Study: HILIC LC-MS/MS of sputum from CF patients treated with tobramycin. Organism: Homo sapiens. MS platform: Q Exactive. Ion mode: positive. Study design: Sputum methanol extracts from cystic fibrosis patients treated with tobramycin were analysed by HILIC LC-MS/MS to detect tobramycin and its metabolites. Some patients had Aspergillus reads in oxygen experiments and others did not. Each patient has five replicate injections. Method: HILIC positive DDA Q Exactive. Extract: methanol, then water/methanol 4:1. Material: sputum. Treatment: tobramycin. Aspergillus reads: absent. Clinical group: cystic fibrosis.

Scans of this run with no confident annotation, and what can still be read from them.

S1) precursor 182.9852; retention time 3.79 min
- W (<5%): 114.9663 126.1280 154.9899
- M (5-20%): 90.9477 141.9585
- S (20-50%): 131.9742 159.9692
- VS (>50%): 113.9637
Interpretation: Likely inorganic or metal-containing ion.

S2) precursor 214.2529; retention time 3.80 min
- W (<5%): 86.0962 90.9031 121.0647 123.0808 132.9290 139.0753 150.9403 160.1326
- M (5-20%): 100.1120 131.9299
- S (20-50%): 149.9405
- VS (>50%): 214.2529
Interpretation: Tentative composition C14H32N+.

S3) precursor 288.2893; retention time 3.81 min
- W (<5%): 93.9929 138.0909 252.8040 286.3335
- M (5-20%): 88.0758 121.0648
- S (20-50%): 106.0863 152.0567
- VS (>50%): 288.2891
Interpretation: Tentative composition C17H38NO2+.

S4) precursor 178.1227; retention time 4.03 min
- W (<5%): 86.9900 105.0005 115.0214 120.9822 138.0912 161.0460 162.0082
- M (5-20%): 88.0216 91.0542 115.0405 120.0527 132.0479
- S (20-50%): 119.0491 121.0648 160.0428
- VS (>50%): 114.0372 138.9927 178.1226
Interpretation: The ion is C11H16NO+. This scan alone may not settle the call.

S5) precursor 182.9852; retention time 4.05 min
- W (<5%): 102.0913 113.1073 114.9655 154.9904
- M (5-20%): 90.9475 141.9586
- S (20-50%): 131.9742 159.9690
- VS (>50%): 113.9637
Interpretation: Likely inorganic or metal-containing ion.

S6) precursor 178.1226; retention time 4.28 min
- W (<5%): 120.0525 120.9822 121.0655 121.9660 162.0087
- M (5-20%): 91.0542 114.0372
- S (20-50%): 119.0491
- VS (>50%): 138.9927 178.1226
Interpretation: The ion is C11H16NO+.

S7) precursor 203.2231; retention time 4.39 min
- W (<5%): 130.1426 177.1051
- M (5-20%): 84.0810 [C5H10N+] 113.1154 203.2231 [C10H27N4+ (precursor)]
- VS (>50%): 112.1121 129.1386 [C7H17N2+ (loss of C3H10N2)]
Interpretation: Ion C10H27N4+, likely [M+H]+ of C10H26N4; structure open.
Structure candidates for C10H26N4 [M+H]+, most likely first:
Spermine, NCCCNCCCCNCCCN, p=0.30
other, p=0.70

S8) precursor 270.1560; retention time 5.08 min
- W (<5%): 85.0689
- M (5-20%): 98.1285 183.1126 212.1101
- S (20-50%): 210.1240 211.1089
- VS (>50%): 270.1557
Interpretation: The ion is C11H20N5O3+. This scan alone may not settle the call.
